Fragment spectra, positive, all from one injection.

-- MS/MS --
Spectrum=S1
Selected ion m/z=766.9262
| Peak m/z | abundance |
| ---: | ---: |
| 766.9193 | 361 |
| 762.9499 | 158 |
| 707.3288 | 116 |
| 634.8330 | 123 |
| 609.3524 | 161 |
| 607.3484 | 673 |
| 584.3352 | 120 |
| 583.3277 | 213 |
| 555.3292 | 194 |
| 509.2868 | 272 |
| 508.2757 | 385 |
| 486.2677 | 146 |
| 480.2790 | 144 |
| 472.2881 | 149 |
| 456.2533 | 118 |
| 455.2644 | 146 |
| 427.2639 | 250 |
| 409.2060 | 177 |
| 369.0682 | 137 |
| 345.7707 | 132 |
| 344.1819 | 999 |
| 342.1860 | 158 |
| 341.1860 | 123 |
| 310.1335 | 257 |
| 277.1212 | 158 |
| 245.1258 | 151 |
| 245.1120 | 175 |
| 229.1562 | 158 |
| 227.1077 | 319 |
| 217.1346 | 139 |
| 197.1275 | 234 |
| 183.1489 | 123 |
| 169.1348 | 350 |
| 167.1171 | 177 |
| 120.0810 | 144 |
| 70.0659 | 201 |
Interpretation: By mass alone: 120.0810 C8H10N+, 70.0659 C4H8N+. No confident formula. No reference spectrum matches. tR 5.0 min.

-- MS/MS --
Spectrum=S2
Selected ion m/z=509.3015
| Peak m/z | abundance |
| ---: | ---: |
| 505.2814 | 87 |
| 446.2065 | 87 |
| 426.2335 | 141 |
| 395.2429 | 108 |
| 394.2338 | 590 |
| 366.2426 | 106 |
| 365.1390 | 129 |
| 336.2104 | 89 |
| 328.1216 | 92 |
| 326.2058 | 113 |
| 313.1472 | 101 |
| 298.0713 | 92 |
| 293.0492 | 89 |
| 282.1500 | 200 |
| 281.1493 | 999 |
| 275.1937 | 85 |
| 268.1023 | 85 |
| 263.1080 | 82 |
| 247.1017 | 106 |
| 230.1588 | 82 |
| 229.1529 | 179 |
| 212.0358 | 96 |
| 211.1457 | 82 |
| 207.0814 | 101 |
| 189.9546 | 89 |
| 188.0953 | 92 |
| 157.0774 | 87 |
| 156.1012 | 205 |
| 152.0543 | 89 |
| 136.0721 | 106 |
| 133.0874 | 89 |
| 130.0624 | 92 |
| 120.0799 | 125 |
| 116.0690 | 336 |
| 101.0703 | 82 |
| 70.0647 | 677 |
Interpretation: By mass alone: 101.0703 C4H9N2O+, 70.0647 C4H8N+. No confident formula. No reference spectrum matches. tR 4.8 min.

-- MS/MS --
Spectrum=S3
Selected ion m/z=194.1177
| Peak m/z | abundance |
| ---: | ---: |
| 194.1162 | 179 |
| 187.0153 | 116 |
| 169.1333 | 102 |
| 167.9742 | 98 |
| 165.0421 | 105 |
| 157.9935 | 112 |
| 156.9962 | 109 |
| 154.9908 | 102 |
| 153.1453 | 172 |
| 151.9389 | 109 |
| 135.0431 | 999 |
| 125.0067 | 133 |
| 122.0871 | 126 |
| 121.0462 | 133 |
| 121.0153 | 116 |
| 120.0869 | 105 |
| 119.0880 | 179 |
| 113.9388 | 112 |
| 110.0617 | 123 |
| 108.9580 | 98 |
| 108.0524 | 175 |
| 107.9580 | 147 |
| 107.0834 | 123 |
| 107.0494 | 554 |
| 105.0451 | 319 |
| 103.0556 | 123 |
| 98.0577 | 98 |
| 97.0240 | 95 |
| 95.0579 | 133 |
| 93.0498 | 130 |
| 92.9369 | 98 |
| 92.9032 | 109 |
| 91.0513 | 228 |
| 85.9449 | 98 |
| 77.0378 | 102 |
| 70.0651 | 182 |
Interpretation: Neutral losses: C3H9N to 135.0431. By mass alone: 107.0494 C7H7O+, 77.0378 C6H5+, 70.0651 C4H8N+. No confident formula. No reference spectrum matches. tR 5.0 min.

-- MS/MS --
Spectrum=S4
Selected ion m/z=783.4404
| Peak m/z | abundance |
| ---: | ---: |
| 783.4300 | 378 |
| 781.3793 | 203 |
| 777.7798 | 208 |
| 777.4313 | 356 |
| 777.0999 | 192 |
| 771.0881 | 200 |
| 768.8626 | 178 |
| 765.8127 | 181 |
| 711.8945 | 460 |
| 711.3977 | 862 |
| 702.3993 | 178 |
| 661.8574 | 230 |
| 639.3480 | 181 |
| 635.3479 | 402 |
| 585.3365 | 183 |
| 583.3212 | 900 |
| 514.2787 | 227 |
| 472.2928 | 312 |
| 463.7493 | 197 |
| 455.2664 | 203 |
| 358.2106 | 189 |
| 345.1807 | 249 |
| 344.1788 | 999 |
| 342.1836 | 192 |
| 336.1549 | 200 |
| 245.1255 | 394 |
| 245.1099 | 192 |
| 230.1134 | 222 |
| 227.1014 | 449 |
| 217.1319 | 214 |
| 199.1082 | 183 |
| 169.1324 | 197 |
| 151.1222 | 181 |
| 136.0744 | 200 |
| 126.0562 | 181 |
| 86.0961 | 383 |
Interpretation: By mass alone: 151.1222 C9H15N2+, 86.0961 C5H12N+. No confident formula. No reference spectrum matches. tR 4.8 min.

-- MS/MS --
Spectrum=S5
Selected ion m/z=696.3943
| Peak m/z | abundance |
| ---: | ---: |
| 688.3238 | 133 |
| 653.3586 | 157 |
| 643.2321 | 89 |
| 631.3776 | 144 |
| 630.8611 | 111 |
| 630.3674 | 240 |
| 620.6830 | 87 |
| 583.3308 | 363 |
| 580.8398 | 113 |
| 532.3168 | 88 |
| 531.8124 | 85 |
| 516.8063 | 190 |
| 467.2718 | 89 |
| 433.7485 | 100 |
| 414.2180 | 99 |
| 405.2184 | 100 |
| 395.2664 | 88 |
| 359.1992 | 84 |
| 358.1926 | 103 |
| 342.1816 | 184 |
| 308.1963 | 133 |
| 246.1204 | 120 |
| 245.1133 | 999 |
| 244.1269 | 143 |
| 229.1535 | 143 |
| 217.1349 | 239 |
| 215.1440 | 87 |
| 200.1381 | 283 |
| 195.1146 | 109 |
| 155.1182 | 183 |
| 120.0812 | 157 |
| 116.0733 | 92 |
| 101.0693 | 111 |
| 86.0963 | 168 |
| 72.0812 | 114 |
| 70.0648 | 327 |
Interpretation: By mass alone: 155.1182 C8H15N2O+, 120.0812 C8H10N+, 86.0963 C5H12N+, 72.0812 C4H10N+, 70.0648 C4H8N+. No confident formula. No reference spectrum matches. tR 4.7 min.

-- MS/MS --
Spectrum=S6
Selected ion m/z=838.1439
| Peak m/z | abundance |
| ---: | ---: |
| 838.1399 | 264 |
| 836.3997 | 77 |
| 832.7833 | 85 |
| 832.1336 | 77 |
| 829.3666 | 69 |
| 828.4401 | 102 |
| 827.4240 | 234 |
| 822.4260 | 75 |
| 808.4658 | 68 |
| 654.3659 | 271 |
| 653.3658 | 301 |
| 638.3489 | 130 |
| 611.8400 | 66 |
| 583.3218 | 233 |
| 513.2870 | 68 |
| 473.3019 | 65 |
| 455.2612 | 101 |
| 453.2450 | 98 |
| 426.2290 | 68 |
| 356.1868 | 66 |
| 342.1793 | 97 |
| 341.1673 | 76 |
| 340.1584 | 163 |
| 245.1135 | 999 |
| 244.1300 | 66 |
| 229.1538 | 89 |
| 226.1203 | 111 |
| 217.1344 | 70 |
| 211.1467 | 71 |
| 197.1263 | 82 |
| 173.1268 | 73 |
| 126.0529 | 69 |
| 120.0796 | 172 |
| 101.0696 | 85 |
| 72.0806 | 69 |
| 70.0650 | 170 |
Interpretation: By mass alone: 72.0806 C4H10N+, 70.0650 C4H8N+. No confident formula. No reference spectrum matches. tR 4.8 min.

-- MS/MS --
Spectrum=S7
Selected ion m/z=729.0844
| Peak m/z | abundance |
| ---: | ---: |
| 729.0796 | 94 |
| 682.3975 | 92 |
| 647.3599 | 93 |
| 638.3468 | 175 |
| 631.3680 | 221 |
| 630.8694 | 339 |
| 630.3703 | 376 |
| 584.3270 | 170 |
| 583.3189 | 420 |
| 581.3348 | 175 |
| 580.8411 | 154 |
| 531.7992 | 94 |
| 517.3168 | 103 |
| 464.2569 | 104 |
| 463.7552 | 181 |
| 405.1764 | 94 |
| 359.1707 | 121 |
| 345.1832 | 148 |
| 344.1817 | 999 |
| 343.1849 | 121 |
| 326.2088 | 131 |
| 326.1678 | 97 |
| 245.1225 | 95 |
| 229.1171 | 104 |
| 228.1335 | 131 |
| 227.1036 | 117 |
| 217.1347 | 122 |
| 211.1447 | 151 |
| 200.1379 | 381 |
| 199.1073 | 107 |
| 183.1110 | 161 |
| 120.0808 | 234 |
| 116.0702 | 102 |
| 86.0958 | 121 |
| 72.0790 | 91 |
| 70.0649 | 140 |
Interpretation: By mass alone: 120.0808 C8H10N+, 116.0702 C5H10NO2+, 86.0958 C5H12N+, 70.0649 C4H8N+. No confident formula. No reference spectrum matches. tR 5.0 min.

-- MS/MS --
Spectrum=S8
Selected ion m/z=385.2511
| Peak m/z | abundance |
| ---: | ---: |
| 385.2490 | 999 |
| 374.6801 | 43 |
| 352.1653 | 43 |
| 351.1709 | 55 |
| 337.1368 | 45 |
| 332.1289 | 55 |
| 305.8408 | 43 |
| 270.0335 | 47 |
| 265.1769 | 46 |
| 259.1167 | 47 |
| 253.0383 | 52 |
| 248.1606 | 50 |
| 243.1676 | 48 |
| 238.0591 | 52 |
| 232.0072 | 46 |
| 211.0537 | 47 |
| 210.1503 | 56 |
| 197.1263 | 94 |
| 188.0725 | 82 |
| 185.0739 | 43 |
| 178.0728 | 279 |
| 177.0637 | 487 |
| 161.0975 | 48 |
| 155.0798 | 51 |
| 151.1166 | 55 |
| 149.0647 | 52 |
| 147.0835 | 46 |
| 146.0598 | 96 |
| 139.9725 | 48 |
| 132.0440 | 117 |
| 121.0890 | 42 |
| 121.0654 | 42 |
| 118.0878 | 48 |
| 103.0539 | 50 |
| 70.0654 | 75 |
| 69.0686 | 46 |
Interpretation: Ion C23H33N2O3+, likely [M+H]+ of C23H32N2O3; structure open. tR 4.9 min.

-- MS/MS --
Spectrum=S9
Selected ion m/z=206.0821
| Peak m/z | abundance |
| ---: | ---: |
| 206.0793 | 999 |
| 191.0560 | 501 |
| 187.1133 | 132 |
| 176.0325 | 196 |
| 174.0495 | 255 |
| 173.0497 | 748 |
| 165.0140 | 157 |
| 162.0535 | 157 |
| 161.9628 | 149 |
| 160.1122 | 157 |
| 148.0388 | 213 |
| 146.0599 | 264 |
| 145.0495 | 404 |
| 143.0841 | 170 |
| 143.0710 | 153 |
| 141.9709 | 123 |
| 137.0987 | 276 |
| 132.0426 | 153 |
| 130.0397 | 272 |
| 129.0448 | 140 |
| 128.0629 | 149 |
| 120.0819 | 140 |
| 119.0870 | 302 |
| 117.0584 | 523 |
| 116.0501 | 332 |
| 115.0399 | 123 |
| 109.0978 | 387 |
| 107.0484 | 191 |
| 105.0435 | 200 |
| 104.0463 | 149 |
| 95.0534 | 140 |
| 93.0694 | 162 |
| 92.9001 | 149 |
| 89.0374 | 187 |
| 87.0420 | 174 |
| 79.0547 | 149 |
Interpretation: Neutral losses: C2H4O2 to 146.0599. By mass alone: 116.0501 C8H6N+, 93.0694 C7H9+, 79.0547 C6H7+. No confident formula. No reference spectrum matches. tR 5.0 min.

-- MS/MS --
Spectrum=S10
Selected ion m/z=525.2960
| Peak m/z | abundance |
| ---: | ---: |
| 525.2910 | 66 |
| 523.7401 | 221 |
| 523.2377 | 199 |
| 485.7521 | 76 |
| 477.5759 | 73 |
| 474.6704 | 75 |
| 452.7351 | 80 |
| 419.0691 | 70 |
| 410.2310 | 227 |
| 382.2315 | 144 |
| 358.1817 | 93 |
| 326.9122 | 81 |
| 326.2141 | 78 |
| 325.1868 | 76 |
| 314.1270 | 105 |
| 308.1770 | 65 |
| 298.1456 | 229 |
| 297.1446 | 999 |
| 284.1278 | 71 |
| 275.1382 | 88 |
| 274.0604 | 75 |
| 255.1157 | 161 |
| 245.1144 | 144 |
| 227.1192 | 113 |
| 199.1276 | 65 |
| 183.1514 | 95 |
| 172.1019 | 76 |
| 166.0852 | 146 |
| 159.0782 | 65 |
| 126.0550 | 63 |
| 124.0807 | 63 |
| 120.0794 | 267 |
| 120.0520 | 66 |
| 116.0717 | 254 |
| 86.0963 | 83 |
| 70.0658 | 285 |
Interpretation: By mass alone: 86.0963 C5H12N+, 70.0658 C4H8N+. No confident formula. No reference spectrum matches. tR 4.7 min.

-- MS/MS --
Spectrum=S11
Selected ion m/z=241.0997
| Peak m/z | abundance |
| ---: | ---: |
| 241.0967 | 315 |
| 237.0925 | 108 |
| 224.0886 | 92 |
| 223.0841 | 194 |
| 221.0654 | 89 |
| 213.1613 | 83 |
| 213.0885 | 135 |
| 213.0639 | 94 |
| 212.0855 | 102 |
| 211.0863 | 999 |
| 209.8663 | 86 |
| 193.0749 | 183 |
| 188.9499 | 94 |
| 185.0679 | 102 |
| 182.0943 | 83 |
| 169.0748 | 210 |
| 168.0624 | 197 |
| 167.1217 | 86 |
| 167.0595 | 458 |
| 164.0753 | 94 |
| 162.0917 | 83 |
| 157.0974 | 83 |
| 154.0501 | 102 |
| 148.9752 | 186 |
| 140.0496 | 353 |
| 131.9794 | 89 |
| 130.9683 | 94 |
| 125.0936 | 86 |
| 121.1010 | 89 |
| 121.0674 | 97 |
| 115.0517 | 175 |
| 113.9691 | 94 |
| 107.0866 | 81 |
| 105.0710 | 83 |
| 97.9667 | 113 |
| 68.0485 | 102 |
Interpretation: Ion C14H13N2O2+, likely [M+H]+ of C14H12N2O2; structure open. (p = 0.90). tR 4.9 min.
Assigned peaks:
m/z 68.0485 C4H6N+
m/z 140.0496 C10H6N+
m/z 167.0595 C11H7N2+ (loss of C3H6O2)
m/z 169.0748 C11H9N2+ (loss of C3H4O2)
m/z 193.0749 C13H9N2+ (loss of CH4O2)
m/z 211.0863 C13H11N2O+ (loss of CH2O)
m/z 241.0967 C14H13N2O2+ precursor
Candidates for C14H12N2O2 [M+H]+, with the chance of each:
CCOC(=O)c1cc2c(cn1)[nH]c1ccccc12: 0.25
1-Ethoxycarbonyl-beta-carboline, CCOC(=O)c1nccc2c1[nH]c1ccccc12: 0.04
something else: 0.71

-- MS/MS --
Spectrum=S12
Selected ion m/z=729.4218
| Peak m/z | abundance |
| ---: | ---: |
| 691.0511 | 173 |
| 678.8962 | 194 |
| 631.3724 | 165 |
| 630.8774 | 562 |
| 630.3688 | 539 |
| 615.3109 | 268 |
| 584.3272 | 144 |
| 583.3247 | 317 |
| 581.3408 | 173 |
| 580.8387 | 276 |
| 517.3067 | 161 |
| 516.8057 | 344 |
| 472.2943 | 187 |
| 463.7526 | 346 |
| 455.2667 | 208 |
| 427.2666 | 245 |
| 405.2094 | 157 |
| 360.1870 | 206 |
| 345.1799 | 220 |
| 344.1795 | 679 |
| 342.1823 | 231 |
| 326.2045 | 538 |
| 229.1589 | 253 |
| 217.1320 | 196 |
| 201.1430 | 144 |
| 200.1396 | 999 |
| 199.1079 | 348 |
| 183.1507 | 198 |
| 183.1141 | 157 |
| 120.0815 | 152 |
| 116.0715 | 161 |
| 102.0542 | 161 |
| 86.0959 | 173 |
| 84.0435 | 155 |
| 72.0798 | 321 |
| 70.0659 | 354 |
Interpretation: By mass alone: 120.0815 C8H10N+, 116.0715 C5H10NO2+, 102.0542 C4H8NO2+, 86.0959 C5H12N+, 72.0798 C4H10N+, 70.0659 C4H8N+. No confident formula. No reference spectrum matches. tR 5.0 min.

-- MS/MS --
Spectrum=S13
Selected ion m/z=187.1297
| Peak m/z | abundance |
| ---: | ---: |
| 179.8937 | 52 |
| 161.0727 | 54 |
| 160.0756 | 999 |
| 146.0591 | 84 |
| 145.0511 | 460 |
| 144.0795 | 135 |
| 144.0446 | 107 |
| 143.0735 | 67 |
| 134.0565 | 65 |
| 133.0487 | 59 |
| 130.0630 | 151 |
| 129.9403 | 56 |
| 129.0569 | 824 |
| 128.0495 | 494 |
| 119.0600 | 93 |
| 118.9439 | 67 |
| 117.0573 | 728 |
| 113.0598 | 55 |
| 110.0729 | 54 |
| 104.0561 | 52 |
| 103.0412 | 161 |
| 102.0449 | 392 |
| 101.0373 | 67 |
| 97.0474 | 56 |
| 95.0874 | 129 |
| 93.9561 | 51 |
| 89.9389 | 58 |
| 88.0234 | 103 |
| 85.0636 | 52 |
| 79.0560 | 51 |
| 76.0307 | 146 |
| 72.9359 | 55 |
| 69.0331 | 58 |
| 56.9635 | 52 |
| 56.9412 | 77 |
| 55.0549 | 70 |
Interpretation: No confident formula. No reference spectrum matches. tR 4.9 min.

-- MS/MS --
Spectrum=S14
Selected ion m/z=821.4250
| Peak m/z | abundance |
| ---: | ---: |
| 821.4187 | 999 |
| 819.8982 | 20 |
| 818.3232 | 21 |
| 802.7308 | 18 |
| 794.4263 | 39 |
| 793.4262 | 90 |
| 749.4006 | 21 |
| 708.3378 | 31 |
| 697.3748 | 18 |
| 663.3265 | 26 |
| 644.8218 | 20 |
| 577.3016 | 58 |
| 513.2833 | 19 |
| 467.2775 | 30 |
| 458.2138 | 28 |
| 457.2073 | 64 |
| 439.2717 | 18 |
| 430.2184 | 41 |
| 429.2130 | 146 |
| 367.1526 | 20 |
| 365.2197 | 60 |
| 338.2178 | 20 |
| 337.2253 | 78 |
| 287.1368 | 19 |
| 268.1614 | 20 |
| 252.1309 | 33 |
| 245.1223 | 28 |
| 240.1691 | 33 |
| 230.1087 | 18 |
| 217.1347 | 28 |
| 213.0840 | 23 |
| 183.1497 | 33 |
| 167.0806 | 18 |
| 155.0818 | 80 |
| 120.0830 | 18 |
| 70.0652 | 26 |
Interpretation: Ion C41H57N8O10+, likely [M+H]+ of C41H56N8O10; structure open. This scan alone may not settle the call. (p = 0.75). tR 5.1 min.
Assigned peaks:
m/z 70.0652 C4H8N+
m/z 155.0818 C7H11N2O2+
m/z 167.0806 C8H11N2O2+
m/z 183.1497 C10H19N2O+
m/z 217.1347 C13H17N2O+
m/z 245.1223 C7H15N7O3+•
m/z 252.1309 C7H18N5O5+
m/z 268.1614 C8H22N5O5+
m/z 697.3748 C39H49N6O6+
m/z 749.4006 C38H53N8O8+ (loss of C3H4O2)
m/z 793.4262 C40H57N8O9+ (loss of CO)
m/z 821.4187 C41H57N8O10+ precursor

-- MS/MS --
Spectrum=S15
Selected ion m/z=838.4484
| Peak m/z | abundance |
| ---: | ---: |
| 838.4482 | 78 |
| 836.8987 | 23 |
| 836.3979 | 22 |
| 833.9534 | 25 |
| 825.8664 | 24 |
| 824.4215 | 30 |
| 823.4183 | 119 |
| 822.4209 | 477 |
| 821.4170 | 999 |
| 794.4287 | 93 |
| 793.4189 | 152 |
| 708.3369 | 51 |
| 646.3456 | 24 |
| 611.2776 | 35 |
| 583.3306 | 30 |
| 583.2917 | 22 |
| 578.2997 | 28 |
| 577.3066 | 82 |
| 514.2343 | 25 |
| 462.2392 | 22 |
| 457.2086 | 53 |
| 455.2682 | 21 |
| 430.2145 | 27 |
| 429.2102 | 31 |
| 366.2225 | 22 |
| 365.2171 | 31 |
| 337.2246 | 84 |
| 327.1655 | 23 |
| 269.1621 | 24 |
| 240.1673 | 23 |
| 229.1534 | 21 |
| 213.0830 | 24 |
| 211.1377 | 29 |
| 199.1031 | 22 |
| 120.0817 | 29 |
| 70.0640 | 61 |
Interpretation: Neutral losses: NH3 to 821.4170, CH3NO to 793.4189. By mass alone: 70.0640 C4H8N+. No confident formula. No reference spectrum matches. tR 5.1 min.

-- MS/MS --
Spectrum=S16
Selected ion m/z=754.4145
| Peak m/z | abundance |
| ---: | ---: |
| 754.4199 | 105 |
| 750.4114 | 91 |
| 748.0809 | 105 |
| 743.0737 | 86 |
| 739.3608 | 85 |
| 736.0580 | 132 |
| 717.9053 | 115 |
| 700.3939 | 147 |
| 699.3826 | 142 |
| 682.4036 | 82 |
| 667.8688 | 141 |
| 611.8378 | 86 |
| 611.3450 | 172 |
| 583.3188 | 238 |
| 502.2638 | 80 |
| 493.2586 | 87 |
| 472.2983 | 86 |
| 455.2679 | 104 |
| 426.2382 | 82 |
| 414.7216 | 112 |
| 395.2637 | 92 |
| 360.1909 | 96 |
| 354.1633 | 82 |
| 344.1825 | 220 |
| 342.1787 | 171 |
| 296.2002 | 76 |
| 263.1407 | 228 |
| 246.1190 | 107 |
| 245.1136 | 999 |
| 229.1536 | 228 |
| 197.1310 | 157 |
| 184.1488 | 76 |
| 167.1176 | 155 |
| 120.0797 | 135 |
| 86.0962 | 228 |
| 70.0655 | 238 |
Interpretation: By mass alone: 86.0962 C5H12N+, 70.0655 C4H8N+. No confident formula. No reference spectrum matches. tR 4.8 min.

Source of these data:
Mass spectrometer: Xevo G2 Q-Tof
Study design: Saprobic Stachybotrys fungi isolated from semi-arid regions of Brazil were cultured with different additives, likely to induce spirolactam/spirolactone metabolites. Each treatment has a matching blank (medium) sample.
Run type: medium control
Title: Stachybotrys at
Keywords: spirolactans
